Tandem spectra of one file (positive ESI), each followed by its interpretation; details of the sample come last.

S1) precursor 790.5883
87.044 14 "C4H7O2+"
89.059 100 "C4H9O2+"
133.086 64 "C6H13O3+"
177.112 7 "C8H17O4+"
Best ion formula, uncertain: C39H84NO14+. Eluted at 852 s.
Ranked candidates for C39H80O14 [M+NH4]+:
  CCCCCCCCCCCCCOCCOCCOCCOCCOCCOCCOCCOCCOCCOCCOCCOCCOCCO, p=47%
  other, p=53%

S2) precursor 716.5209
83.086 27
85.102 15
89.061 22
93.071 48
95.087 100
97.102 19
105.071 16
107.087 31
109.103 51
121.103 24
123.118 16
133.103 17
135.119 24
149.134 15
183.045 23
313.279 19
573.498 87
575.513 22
Best ion formula, uncertain: C39H75NO8P+. Eluted at 854 s.

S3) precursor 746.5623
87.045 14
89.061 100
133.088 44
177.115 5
Best ion formula, uncertain: C37H80NO13+. This spectrum alone may not be enough to confirm it. Eluted at 854 s.

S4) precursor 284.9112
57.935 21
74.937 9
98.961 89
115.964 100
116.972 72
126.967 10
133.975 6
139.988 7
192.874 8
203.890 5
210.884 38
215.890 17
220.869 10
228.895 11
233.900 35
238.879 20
Reads as inorganic or metal-containing ion. Eluted at 854 s.

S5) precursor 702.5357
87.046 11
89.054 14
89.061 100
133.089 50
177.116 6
Best ion formula, uncertain: C35H76NO12+. Some main peaks are unassigned, so the spectrum may be mixed. Eluted at 856 s.

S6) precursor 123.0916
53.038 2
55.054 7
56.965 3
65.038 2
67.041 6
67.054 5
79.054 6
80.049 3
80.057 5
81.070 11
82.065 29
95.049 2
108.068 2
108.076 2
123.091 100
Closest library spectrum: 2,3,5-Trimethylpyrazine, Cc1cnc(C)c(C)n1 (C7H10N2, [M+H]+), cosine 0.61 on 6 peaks; too weak to name it. Candidate ion formulas, none certain: C7H11N2+ 0.89. The first would be C7H10N2 as [M+H]+. Under C7H11N2+: main product ions: 82.065 C5H8N+, 81.070 C6H9+, 80.049 C5H6N+, 79.054 C6H7+, 67.054 C5H7+, 65.038 C5H5+, 55.054 C4H7+, 53.038 C4H5+. Eluted at 856 s.

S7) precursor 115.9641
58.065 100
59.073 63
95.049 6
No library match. Formula: undetermined. Eluted at 857 s.

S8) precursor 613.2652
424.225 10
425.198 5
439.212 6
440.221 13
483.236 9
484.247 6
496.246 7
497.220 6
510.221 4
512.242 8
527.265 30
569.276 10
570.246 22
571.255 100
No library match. Formula: undetermined. Precursor loses C2H2O to 571.255, CO2 to 569.276, C3H2O3 to 527.265. Eluted at 859 s.

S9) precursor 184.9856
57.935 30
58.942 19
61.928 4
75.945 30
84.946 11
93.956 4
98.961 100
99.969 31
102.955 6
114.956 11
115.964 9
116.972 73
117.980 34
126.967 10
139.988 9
Reads as inorganic or metal-containing ion. Eluted at 859 s.

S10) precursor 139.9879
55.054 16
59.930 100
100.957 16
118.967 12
Reads as inorganic or metal-containing ion. This scan alone may not settle the call. Eluted at 861 s.

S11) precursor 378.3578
67.054 6 "C5H7+"
69.069 22 "C5H9+"
72.080 26
81.069 8 "C6H9+"
83.085 14 "C6H11+"
86.096 100
89.059 75
90.063 10
93.069 5 "C7H9+"
95.085 8 "C7H11+"
97.101 10 "C7H13+"
112.075 13
133.085 12
151.096 11 "C6H15O4+"
Composition C21H48NO4+; not identified further. Class: Organooxygen compounds. This scan alone may not settle the call. Eluted at 861 s.

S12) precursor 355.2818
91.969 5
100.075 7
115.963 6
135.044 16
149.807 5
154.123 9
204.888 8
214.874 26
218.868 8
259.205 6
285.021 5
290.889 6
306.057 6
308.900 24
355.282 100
Best ion formula, uncertain: C19H40NaO4+. This ion alone may not settle the call. Eluted at 863 s.

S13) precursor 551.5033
81.070 64 "C6H9+"
83.085 44 "C6H11+"
85.101 28 "C6H13+"
95.085 100 "C7H11+"
97.101 25 "C7H13+"
104.071 8
109.101 56 "C8H13+"
123.117 16 "C9H15+"
124.914 6
133.946 5
137.133 11 "C10H17+"
152.070 8
165.013 6
199.207 7
296.295 6
453.897 6
Best ion formula, uncertain: C35H67O4+. Class: Glycerolipids. Eluted at 865 s.

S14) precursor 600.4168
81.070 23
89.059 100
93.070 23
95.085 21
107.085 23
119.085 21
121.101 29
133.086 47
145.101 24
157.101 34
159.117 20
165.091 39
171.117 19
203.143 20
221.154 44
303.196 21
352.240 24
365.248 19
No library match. Formula: undetermined. Low-mass fragments fit 171.117 C13H15+, 165.091 C10H13O2+, 159.117 C12H15+, 157.101 C12H13+, 145.101 C11H13+, 133.086 C6H13O3+, 121.101 C9H13+, 119.085 C9H11+, 107.085 C8H11+, 95.085 C7H11+, 93.070 C7H9+, 89.059 C4H9O2+, 81.070 C6H9+. Possible markers: 133.086 (polyethylene glycol unit), 89.059 (polyethylene glycol unit). Eluted at 865 s.

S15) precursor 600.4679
81.070 21 "C6H9+"
89.059 100 "C4H9O2+"
95.085 20 "C7H11+"
107.085 20 "C8H11+"
119.085 20 "C9H11+"
121.101 23 "C9H13+"
133.086 51 "C6H13O3+"
133.101 19 "C10H13+"
145.101 25 "C11H13+"
157.101 31 "C12H13+"
159.117 19 "C12H15+"
163.112 18 "C11H15O+"
165.091 42 "C10H13O2+"
171.117 20 "C13H15+"
203.143 22 "C14H19O+"
221.154 46 "C14H21O2+"
352.240 20
365.248 19
Likely Polidocanol, CCCCCCCCCCCCOCCOCCOCCOCCOCCOCCOCCOCCOCCO or a close isomer (C30H62O10, [M+NH4]+). This scan alone may not settle the call. Eluted at 865 s.
Ranked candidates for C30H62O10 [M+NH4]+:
  Polidocanol, CCCCCCCCCCCCOCCOCCOCCOCCOCCOCCOCCOCCOCCO, p=43%
  other, p=57%

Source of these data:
Organism or sample type: Piper
Mass spectrometer: Orbitrap ID-X
Preparation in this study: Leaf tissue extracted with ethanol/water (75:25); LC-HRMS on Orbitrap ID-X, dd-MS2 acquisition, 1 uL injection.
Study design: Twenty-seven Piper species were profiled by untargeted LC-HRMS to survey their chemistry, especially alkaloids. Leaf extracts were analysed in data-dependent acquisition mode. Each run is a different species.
Method: LC-HRMS Orbitrap ID-X, dd-MS2, 1 uL injection
Extract: ethanol/water 75:25
Material: leaf
Dataset: Piper Plants LC-HRMS Screening
